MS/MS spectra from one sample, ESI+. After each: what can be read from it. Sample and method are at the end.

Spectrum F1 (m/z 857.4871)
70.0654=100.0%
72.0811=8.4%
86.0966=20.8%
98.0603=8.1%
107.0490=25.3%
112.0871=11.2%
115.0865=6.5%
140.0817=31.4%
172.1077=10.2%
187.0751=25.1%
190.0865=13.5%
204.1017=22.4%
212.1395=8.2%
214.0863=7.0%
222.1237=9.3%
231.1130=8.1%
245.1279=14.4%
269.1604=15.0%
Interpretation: Low-mass fragments fit 172.1077 C7H14N3O2+, 140.0817 C6H10N3O+, 115.0865 C5H11N2O+, 112.0871 C5H10N3+, 107.0490 C7H7O+, 98.0603 C5H8NO+, 86.0966 C5H12N+, 72.0811 C4H10N+, 70.0654 C4H8N+. No confident formula. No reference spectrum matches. Eluted at 3.5 min.

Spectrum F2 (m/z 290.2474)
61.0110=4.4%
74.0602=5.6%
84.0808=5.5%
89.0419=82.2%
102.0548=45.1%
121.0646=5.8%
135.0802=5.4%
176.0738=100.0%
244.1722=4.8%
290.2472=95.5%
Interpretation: Best ion formula, uncertain: C19H32NO+. This ion alone may not settle the call. Much of the strong signal is not assigned to this ion. Eluted at 3.5 min.

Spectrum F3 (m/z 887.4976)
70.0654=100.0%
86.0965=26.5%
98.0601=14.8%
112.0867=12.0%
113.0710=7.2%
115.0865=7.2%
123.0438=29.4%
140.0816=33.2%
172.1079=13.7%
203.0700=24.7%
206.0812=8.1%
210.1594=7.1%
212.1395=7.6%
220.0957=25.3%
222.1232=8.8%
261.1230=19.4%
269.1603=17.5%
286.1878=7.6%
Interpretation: Low-mass fragments fit 172.1079 C7H14N3O2+, 140.0816 C6H10N3O+, 123.0438 C7H7O2+, 115.0865 C5H11N2O+, 113.0710 C5H9N2O+, 112.0867 C5H10N3+, 98.0601 C5H8NO+, 86.0965 C5H12N+, 70.0654 C4H8N+. No confident formula. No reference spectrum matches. Eluted at 3.5 min.

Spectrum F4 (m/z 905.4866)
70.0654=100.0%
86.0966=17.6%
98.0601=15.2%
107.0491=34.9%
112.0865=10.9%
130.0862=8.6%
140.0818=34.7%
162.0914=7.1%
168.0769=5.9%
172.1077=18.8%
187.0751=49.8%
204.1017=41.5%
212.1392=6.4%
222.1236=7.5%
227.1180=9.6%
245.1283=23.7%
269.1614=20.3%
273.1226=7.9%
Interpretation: Low-mass fragments fit 172.1077 C7H14N3O2+, 168.0769 C7H10N3O2+, 140.0818 C6H10N3O+, 130.0862 C6H12NO2+, 112.0865 C5H10N3+, 107.0491 C7H7O+, 98.0601 C5H8NO+, 86.0966 C5H12N+, 70.0654 C4H8N+. No confident formula. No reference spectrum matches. Eluted at 3.9 min.

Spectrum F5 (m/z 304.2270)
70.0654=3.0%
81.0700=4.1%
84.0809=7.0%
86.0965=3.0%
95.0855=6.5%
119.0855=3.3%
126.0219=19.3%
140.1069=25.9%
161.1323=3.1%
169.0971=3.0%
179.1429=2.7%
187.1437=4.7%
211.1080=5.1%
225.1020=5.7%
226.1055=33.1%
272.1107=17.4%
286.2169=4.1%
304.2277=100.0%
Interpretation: Best ion formula, uncertain: C19H30NO2+. Eluted at 3.7 min.

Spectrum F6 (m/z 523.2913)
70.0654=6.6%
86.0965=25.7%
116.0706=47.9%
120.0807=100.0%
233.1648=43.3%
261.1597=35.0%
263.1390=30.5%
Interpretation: Best ion formula, uncertain: C29H39N4O5+. Estimated probability 0.65. Eluted at 3.7 min.
Peak assignments: 263.1390 C14H19N2O3+; 261.1597 C15H21N2O2+; 233.1648 C14H21N2O+; 120.0807 C8H10N+; 116.0706 C5H10NO2+; 86.0965 C5H12N+; 70.0654 C4H8N+

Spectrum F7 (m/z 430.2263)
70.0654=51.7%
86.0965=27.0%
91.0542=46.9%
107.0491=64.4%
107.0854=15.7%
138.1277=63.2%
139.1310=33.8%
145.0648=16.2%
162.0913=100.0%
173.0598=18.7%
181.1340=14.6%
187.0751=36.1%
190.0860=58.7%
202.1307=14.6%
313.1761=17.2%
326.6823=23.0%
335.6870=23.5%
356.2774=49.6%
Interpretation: Low-mass fragments fit 138.1277 C9H16N+, 107.0854 C8H11+, 107.0491 C7H7O+, 91.0542 C7H7+, 86.0965 C5H12N+, 70.0654 C4H8N+. No confident formula. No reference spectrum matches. Eluted at 3.7 min.

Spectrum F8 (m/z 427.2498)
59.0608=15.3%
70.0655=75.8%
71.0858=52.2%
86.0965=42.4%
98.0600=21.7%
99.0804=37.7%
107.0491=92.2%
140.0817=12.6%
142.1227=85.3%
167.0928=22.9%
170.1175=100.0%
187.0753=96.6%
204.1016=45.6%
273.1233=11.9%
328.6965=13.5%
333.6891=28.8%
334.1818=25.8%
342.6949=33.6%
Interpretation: Low-mass fragments fit 170.1175 C9H16NO2+, 167.0928 C7H11N4O+, 142.1227 C8H16NO+, 140.0817 C6H10N3O+, 107.0491 C7H7O+, 99.0804 C6H11O+, 98.0600 C5H8NO+, 86.0965 C5H12N+, 71.0858 C5H11+, 70.0655 C4H8N+, 59.0608 C2H7N2+. No confident formula. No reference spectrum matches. Eluted at 3.7 min.

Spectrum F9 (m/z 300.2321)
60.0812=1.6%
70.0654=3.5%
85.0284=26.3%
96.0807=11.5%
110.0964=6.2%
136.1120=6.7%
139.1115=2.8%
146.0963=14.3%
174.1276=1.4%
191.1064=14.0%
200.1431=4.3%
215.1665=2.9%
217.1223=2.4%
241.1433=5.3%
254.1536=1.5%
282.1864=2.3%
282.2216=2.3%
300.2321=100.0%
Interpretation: The ion is C20H30NO+. A better scan would help confirm this. Estimated probability 0.92. Eluted at 3.9 min.
Peak assignments: 300.2321 C20H30NO+ precursor; 282.2216 C20H28N+ (loss of H2O); 215.1665 C15H21N+•; 200.1431 C14H18N+; 174.1276 C12H16N+; 146.0963 C10H12N+; 139.1115 C9H15O+; 136.1120 C9H14N+; 110.0964 C7H12N+; 96.0807 C6H10N+; 70.0654 C4H8N+; 60.0812 C3H10N+

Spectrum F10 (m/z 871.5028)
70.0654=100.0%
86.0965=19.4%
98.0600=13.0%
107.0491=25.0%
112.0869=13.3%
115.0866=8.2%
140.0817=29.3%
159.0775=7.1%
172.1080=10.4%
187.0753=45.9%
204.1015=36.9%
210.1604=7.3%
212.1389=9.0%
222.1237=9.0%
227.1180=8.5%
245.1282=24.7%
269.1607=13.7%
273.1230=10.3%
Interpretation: Low-mass fragments fit 172.1080 C7H14N3O2+, 140.0817 C6H10N3O+, 115.0866 C5H11N2O+, 112.0869 C5H10N3+, 107.0491 C7H7O+, 98.0600 C5H8NO+, 86.0965 C5H12N+, 70.0654 C4H8N+. No confident formula. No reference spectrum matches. Eluted at 3.7 min.

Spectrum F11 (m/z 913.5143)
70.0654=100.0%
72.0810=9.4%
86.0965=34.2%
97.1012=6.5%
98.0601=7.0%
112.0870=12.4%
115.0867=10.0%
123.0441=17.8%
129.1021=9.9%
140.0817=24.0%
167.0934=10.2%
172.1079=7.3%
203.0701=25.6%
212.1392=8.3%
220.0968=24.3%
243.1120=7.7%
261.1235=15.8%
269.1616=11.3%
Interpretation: Low-mass fragments fit 172.1079 C7H14N3O2+, 140.0817 C6H10N3O+, 129.1021 C6H13N2O+, 123.0441 C7H7O2+, 115.0867 C5H11N2O+, 112.0870 C5H10N3+, 98.0601 C5H8NO+, 97.1012 C7H13+, 86.0965 C5H12N+, 72.0810 C4H10N+, 70.0654 C4H8N+. No confident formula. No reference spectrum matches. Eluted at 3.8 min.

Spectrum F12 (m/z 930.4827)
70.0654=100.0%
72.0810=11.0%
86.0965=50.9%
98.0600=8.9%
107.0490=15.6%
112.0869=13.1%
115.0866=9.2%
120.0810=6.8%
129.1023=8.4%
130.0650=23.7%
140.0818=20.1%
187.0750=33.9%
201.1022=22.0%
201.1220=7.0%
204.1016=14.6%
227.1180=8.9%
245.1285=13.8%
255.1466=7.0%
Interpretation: Best ion formula, uncertain: C46H64N11O10+. Estimated probability 0.53. Eluted at 3.8 min.
Peak assignments: 245.1285 C14H17N2O2+; 227.1180 C14H15N2O+; 204.1016 C12H14NO2+; 201.1022 C12H13N2O+; 187.0750 C12H11O2+; 140.0818 C6H10N3O+; 130.0650 C9H8N+; 129.1023 C6H13N2O+; 120.0810 C8H10N+; 115.0866 C5H11N2O+; 112.0869 C5H10N3+; 107.0490 C7H7O+; 98.0600 C5H8NO+; 86.0965 C5H12N+; 72.0810 C4H10N+; 70.0654 C4H8N+

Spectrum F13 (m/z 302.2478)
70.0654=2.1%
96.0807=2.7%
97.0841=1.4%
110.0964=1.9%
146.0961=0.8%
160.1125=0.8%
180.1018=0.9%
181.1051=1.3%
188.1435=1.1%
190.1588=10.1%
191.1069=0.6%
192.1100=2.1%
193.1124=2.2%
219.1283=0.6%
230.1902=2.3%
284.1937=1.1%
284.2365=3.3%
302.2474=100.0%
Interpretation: Ion C20H32NO+, likely [M+H]+ of C20H31NO; structure open. Estimated probability 0.85. Eluted at 3.8 min.
Chance of each structure for C20H31NO [M+H]+: 0.39 CC12CCC3C(CCC4CC(O)CCC43C)C1CCC2C#N; 0.07 CCc1cc(C)cc(CC)c1C1(O)CC2CCCC(C1)N2C; 0.04 CC12CCC3C(CCC4(C)C(C#N)CCC34)C1CCC(O)C2; 0.50 not listed
Peak assignments: 302.2474 C20H32NO+ precursor; 284.2365 C20H30N+ (loss of H2O); 230.1902 C16H24N+ (loss of C4H8O); 190.1588 C13H20N+; 188.1435 C13H18N+; 160.1125 C11H14N+; 146.0961 C10H12N+; 110.0964 C7H12N+; 96.0807 C6H10N+; 70.0654 C4H8N+

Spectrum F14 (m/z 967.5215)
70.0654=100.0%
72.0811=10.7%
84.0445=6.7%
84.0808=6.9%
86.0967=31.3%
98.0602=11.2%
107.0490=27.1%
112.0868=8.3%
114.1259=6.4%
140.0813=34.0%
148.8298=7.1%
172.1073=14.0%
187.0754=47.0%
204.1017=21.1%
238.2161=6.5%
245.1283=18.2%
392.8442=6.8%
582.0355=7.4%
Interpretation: Low-mass fragments fit 140.0813 C6H10N3O+, 112.0868 C5H10N3+, 107.0490 C7H7O+, 98.0602 C5H8NO+, 86.0967 C5H12N+, 84.0808 C5H10N+, 84.0445 C4H6NO+, 72.0811 C4H10N+, 70.0654 C4H8N+. No confident formula. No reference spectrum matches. Eluted at 3.8 min.

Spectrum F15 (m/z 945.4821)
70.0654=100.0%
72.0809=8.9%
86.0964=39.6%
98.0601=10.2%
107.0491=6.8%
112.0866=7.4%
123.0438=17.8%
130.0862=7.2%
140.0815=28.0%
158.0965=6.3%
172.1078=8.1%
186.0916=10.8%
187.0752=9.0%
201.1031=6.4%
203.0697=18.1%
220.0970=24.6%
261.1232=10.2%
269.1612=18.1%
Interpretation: Low-mass fragments fit 172.1078 C7H14N3O2+, 158.0965 C11H12N+, 140.0815 C6H10N3O+, 130.0862 C6H12NO2+, 123.0438 C7H7O2+, 112.0866 C5H10N3+, 107.0491 C7H7O+, 98.0601 C5H8NO+, 86.0964 C5H12N+, 72.0809 C4H10N+, 70.0654 C4H8N+. No confident formula. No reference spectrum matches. Eluted at 3.9 min.

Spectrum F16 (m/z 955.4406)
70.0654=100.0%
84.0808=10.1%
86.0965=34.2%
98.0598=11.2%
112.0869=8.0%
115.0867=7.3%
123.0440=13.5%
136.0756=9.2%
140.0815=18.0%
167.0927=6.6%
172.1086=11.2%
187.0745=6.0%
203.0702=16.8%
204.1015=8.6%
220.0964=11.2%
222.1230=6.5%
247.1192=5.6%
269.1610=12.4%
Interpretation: Low-mass fragments fit 167.0927 C7H11N4O+, 140.0815 C6H10N3O+, 136.0756 C8H10NO+, 123.0440 C7H7O2+, 115.0867 C5H11N2O+, 112.0869 C5H10N3+, 98.0598 C5H8NO+, 86.0965 C5H12N+, 84.0808 C5H10N+, 70.0654 C4H8N+. No confident formula. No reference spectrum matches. Eluted at 3.9 min.

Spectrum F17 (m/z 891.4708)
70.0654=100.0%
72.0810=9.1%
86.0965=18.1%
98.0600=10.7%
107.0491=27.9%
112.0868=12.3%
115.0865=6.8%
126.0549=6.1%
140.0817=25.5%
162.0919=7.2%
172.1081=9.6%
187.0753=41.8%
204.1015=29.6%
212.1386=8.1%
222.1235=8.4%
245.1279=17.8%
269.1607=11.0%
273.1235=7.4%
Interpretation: Low-mass fragments fit 172.1081 C7H14N3O2+, 140.0817 C6H10N3O+, 126.0549 C6H8NO2+, 115.0865 C5H11N2O+, 112.0868 C5H10N3+, 107.0491 C7H7O+, 98.0600 C5H8NO+, 86.0965 C5H12N+, 72.0810 C4H10N+, 70.0654 C4H8N+. No confident formula. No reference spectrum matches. Eluted at 3.7 min.

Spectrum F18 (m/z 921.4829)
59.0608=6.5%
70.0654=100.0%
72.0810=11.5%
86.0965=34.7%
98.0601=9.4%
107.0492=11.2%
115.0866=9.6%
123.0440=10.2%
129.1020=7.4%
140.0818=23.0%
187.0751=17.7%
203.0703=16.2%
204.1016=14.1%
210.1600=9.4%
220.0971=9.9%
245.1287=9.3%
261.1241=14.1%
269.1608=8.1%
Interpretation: Low-mass fragments fit 140.0818 C6H10N3O+, 129.1020 C6H13N2O+, 123.0440 C7H7O2+, 115.0866 C5H11N2O+, 107.0492 C7H7O+, 98.0601 C5H8NO+, 86.0965 C5H12N+, 72.0810 C4H10N+, 70.0654 C4H8N+, 59.0608 C2H7N2+. No confident formula. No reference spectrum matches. Eluted at 3.6 min.

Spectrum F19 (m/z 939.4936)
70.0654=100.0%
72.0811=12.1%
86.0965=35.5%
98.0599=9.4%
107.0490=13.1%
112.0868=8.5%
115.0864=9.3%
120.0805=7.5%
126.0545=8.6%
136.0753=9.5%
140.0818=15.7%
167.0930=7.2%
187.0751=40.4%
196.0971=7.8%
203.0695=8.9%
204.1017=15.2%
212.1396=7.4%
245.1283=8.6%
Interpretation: Low-mass fragments fit 167.0930 C7H11N4O+, 140.0818 C6H10N3O+, 136.0753 C8H10NO+, 126.0545 C6H8NO2+, 120.0805 C8H10N+, 115.0864 C5H11N2O+, 112.0868 C5H10N3+, 107.0490 C7H7O+, 98.0599 C5H8NO+, 86.0965 C5H12N+, 72.0811 C4H10N+, 70.0654 C4H8N+. No confident formula. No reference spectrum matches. Eluted at 3.6 min.

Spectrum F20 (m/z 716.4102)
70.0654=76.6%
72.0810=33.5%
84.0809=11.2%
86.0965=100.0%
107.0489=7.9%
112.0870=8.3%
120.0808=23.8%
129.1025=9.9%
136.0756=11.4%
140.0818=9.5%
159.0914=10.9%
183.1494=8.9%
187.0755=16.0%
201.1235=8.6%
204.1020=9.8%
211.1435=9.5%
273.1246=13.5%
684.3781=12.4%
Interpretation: Low-mass fragments fit 159.0914 C10H11N2+, 140.0818 C6H10N3O+, 136.0756 C8H10NO+, 129.1025 C6H13N2O+, 120.0808 C8H10N+, 112.0870 C5H10N3+, 107.0489 C7H7O+, 86.0965 C5H12N+, 84.0809 C5H10N+, 72.0810 C4H10N+, 70.0654 C4H8N+. No confident formula. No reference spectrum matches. Eluted at 3.8 min.

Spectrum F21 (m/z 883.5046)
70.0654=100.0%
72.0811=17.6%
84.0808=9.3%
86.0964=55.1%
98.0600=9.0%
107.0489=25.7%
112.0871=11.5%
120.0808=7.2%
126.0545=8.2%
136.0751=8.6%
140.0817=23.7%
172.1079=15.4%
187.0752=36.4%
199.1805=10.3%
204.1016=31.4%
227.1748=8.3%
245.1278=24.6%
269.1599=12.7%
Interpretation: Ion C46H68N8NaO8+, likely [2M+Na]+ of C23H34N4O4; structure open. This ion alone may not settle the call. Estimated probability 0.85. Eluted at 3.9 min.
Peak assignments: 245.1278 C14H17N2O2+; 227.1748 C12H23N2O2+; 204.1016 C12H14NO2+; 199.1805 C11H23N2O+; 187.0752 C12H11O2+; 172.1079 C7H14N3O2+; 140.0817 C6H10N3O+; 136.0751 C8H10NO+; 126.0545 C6H8NO2+; 120.0808 C8H10N+; 112.0871 C5H10N3+; 107.0489 C7H7O+; 98.0600 C5H8NO+; 86.0964 C5H12N+; 84.0808 C5H10N+; 72.0811 C4H10N+; 70.0654 C4H8N+

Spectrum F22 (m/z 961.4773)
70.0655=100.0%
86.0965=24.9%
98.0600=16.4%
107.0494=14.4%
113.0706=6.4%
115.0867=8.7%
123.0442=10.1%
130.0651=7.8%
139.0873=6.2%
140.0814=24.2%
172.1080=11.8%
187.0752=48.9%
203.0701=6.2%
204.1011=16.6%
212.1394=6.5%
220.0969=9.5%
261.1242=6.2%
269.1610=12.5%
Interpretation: Low-mass fragments fit 172.1080 C7H14N3O2+, 140.0814 C6H10N3O+, 130.0651 C9H8N+, 123.0442 C7H7O2+, 115.0867 C5H11N2O+, 113.0706 C5H9N2O+, 107.0494 C7H7O+, 98.0600 C5H8NO+, 86.0965 C5H12N+, 70.0655 C4H8N+. No confident formula. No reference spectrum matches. Eluted at 3.7 min.

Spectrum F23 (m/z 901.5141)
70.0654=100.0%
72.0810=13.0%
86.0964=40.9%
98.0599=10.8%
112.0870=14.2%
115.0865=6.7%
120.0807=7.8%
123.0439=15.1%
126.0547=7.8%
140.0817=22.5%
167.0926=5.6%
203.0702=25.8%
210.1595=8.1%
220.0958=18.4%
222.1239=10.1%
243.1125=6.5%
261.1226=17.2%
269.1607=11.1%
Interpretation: Low-mass fragments fit 167.0926 C7H11N4O+, 140.0817 C6H10N3O+, 126.0547 C6H8NO2+, 123.0439 C7H7O2+, 120.0807 C8H10N+, 115.0865 C5H11N2O+, 112.0870 C5H10N3+, 98.0599 C5H8NO+, 86.0964 C5H12N+, 72.0810 C4H10N+, 70.0654 C4H8N+. No confident formula. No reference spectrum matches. Eluted at 3.6 min.

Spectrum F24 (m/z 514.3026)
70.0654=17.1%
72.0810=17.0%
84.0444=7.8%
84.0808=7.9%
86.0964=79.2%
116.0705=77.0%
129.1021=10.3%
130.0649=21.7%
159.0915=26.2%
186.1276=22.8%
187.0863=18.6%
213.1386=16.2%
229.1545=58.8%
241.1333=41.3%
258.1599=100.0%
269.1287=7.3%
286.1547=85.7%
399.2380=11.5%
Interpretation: Ion C27H40N5O5+, likely [M+H]+ of C27H39N5O5; structure open. Class: Polypeptides. Estimated probability 0.78. Eluted at 3.5 min.
Peak assignments: 399.2380 C22H31N4O3+; 286.1547 C16H20N3O2+; 269.1287 C16H17N2O2+; 258.1599 C15H20N3O+; 241.1333 C15H17N2O+; 229.1545 C11H21N2O3+; 213.1386 C14H17N2+; 187.0863 C11H11N2O+; 186.1276 C13H16N+; 159.0915 C10H11N2+; 130.0649 C9H8N+; 129.1021 C6H13N2O+; 116.0705 C5H10NO2+; 86.0964 C5H12N+; 84.0808 C5H10N+; 84.0444 C4H6NO+; 72.0810 C4H10N+; 70.0654 C4H8N+

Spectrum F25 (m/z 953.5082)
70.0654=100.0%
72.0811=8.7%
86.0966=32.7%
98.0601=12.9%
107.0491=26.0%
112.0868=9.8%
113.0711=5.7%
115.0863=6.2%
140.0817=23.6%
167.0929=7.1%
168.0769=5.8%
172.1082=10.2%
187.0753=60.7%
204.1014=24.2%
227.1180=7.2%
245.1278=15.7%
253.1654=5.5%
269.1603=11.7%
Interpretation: Low-mass fragments fit 172.1082 C7H14N3O2+, 168.0769 C7H10N3O2+, 167.0929 C7H11N4O+, 140.0817 C6H10N3O+, 115.0863 C5H11N2O+, 113.0711 C5H9N2O+, 112.0868 C5H10N3+, 107.0491 C7H7O+, 98.0601 C5H8NO+, 86.0966 C5H12N+, 72.0811 C4H10N+, 70.0654 C4H8N+. No confident formula. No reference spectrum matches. Eluted at 3.6 min.

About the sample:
Source given for the study: environmental samples
MS platform: Q Exactive
Method: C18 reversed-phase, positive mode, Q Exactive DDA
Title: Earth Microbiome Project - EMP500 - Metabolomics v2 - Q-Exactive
